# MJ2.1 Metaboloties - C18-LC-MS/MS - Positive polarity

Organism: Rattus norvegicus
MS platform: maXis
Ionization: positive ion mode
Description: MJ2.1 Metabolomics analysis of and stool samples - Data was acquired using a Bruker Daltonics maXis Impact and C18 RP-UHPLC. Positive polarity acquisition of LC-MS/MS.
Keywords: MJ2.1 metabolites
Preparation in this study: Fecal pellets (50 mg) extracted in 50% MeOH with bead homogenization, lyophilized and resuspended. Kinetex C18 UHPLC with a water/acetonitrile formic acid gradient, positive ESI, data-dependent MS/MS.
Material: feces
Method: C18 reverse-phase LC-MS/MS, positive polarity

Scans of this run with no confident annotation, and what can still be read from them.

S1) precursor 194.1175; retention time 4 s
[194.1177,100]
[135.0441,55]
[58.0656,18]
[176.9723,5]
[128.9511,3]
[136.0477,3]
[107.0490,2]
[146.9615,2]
Tentatively (4-carboxyphenyl)methyl-trimethylazanium, C[N+](C)(C)Cc1ccc(C(=O)O)cc1 (C11H16NO2, [M]+). Estimated probability 0.57.
Assigned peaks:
58.0656 C3H8N+
107.0490 C7H7O+ loss of C4H9NO
135.0441 C8H7O2+ loss of C3H9N
194.1177 C11H16NO2+ (precursor)
Candidates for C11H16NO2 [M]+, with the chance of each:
(4-carboxyphenyl)methyl-trimethylazanium, C[N+](C)(C)Cc1ccc(C(=O)O)cc1: 57%
(3-carboxyphenyl)methyl-trimethylazanium, C[N+](C)(C)Cc1cccc(C(=O)O)c1: 6%
not listed: 37%

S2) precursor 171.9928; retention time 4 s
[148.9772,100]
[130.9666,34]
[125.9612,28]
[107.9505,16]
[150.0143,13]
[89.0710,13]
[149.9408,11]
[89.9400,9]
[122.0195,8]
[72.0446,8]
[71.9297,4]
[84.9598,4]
Likely inorganic or metal-containing ion. Estimated probability 0.80.

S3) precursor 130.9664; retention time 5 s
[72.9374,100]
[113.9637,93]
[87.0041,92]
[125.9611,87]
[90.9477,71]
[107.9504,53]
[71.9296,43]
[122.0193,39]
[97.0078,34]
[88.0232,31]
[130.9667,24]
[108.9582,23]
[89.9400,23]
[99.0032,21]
Probably not a sample metabolite as such: iron adduct ion, FeC2H5NO2+. Estimated probability 0.97.

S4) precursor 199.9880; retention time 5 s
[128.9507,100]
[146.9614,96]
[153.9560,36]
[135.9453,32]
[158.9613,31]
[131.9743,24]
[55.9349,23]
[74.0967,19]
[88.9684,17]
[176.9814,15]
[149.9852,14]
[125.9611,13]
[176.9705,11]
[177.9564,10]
Likely inorganic or metal-containing ion. Estimated probability 0.80.

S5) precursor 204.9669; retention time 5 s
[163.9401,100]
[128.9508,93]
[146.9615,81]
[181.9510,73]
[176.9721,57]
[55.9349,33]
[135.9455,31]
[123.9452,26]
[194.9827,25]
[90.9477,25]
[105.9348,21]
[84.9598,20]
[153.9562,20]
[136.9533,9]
Likely inorganic or metal-containing ion. Estimated probability 0.80.

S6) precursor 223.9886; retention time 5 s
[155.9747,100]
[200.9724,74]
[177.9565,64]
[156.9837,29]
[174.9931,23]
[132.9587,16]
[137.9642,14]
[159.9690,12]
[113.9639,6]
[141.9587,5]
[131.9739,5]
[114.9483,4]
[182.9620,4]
Likely inorganic or metal-containing ion. Estimated probability 0.80.

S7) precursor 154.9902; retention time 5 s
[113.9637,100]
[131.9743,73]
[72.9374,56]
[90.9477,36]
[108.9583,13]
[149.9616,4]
Likely inorganic or metal-containing ion. Estimated probability 0.80.

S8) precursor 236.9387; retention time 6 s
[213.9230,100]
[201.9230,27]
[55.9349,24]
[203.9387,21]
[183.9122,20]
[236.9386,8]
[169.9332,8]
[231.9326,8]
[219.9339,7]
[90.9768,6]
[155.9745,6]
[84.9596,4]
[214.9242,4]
Likely inorganic or metal-containing ion. Estimated probability 0.80.

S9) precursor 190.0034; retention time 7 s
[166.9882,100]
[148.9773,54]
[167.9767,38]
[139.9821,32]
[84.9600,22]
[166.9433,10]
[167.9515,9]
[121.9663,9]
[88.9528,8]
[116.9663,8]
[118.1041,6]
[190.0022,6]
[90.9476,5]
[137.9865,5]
Likely inorganic or metal-containing ion. Estimated probability 0.80.

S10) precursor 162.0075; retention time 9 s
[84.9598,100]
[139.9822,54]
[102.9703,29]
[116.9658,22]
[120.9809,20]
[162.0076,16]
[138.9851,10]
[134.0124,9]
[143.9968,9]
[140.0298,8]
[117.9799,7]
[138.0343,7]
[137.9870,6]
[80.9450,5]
Likely inorganic or metal-containing ion. Estimated probability 0.80.

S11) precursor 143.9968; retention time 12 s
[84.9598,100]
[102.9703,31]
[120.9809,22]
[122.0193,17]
Likely inorganic or metal-containing ion. Estimated probability 0.80.

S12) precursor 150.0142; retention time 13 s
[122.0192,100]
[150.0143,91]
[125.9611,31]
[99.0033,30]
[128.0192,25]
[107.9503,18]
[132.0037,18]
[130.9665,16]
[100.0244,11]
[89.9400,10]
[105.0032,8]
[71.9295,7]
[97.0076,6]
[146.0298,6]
Mass differences fit H2O to 132.0037, CO to 122.0192.

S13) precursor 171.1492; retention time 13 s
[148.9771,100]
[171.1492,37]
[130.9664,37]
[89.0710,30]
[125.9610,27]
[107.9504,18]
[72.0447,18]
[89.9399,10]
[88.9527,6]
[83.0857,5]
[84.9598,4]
Ion formula probably C9H19N2O+. Some main peaks are unassigned, so the spectrum may be mixed.

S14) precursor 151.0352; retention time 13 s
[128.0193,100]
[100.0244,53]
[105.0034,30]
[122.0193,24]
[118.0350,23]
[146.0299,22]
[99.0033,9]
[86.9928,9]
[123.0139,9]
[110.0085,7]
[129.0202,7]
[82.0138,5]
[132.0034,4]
Probably not a sample metabolite as such: magnesium adduct ion, MgC5H7N2O2+. Estimated probability 0.69.

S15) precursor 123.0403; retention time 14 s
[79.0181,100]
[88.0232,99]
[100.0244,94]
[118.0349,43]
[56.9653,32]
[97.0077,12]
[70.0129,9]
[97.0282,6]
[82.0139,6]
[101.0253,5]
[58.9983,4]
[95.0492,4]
Probably not a sample metabolite as such: magnesium adduct ion, MgC4H7N2O+. A better scan would help confirm this. Estimated probability 0.85.

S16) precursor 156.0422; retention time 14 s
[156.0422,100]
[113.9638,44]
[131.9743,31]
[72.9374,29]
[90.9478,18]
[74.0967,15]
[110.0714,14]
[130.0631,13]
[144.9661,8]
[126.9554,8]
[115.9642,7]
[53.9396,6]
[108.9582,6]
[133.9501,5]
Ion formula probably C3H11NO4P+. This spectrum alone may not be enough to confirm it. Some main peaks are unassigned, so the spectrum may be mixed.

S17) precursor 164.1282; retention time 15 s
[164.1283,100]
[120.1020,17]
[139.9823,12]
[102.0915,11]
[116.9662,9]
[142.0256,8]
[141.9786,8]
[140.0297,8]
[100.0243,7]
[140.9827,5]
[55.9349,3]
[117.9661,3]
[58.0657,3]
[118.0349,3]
Ion C7H18NO3+, likely [M+H]+ of C7H17NO3; structure open.

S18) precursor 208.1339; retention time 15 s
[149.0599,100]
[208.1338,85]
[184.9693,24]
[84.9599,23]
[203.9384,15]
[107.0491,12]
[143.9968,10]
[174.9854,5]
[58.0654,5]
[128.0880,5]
Ion formula probably C12H18NO2+. This spectrum alone may not be enough to confirm it. Estimated probability 0.70.
Assigned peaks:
58.0654 C3H8N+
107.0491 C7H7O+
149.0599 C9H9O2+ loss of C3H9N
208.1338 C12H18NO2+ (precursor)

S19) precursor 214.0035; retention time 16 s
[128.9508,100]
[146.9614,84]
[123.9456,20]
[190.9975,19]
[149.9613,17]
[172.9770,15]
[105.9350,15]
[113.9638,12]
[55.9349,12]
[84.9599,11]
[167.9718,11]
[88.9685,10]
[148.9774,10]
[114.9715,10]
Likely inorganic or metal-containing ion. Estimated probability 0.80.

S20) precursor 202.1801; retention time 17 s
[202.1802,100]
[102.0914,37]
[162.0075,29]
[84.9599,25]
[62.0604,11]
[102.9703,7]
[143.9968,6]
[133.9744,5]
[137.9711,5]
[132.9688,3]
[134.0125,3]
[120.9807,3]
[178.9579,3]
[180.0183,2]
Tentatively 4-Hydroxy-1-(2-hydroxyethyl)-2,2,6,6-tetramethylpiperidine, CC1(C)CC(O)CC(C)(C)N1CCO (C11H23NO2, [M+H]+).

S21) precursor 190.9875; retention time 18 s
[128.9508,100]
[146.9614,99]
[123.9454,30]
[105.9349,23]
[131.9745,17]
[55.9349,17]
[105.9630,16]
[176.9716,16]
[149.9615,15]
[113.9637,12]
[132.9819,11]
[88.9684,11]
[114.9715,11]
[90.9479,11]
Likely inorganic or metal-containing ion. Estimated probability 0.80.

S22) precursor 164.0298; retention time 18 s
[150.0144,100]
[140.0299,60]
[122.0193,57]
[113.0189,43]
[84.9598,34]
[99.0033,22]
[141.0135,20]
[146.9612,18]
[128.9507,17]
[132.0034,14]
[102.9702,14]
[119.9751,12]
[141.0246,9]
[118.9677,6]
Mass differences fit CH4O to 132.0034, C2H2O to 122.0193.

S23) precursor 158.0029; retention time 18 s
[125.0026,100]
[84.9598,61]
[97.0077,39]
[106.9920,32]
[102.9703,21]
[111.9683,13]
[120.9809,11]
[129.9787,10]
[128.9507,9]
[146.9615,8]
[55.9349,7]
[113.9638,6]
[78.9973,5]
Probably not a sample metabolite as such: calcium adduct ion, CaC6H4N3+. Estimated probability 0.67.

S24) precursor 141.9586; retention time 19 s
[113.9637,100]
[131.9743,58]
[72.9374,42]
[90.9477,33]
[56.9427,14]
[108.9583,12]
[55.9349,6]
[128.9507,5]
Likely inorganic or metal-containing ion. Estimated probability 0.80.

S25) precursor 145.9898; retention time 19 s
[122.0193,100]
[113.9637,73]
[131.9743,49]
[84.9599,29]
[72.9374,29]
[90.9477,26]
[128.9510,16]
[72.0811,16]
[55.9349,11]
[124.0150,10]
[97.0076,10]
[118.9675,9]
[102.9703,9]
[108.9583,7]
Likely inorganic or metal-containing ion. Estimated probability 0.80.

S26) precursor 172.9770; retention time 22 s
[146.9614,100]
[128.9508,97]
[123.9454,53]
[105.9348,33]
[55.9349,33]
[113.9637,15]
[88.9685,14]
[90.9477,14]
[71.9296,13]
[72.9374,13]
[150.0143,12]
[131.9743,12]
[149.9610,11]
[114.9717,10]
Likely inorganic or metal-containing ion. Estimated probability 0.80.

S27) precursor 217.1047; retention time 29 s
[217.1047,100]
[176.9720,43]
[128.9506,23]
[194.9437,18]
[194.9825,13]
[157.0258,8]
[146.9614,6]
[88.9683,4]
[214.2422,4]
Likely inorganic or metal-containing ion. Estimated probability 0.80.

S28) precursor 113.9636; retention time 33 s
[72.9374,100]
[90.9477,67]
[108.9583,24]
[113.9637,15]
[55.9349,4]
Probably not a sample metabolite as such: iron adduct ion, FeC2H4NO+. Estimated probability 0.97.

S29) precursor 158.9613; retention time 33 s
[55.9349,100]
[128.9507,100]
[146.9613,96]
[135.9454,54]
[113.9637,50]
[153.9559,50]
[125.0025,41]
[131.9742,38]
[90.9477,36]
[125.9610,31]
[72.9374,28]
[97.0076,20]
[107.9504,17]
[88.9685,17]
Likely inorganic or metal-containing ion. Estimated probability 0.80.
